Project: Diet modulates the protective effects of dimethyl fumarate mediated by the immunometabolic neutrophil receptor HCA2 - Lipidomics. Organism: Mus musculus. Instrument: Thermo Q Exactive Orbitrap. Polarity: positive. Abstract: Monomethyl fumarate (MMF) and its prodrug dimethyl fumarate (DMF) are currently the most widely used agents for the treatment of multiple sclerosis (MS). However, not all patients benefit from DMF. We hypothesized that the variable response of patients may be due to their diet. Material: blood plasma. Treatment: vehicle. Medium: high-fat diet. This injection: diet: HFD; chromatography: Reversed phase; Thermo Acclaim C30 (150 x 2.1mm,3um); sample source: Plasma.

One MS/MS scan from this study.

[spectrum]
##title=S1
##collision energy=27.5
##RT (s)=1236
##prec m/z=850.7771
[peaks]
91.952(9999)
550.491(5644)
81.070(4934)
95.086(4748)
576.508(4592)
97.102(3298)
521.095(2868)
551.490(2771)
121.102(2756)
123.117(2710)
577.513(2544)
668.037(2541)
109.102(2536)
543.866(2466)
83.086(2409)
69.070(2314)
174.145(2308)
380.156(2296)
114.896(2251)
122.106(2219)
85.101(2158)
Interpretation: Best ion formula, uncertain: C53H102NO6+. The selected precursor is its M+2 isotope peak.
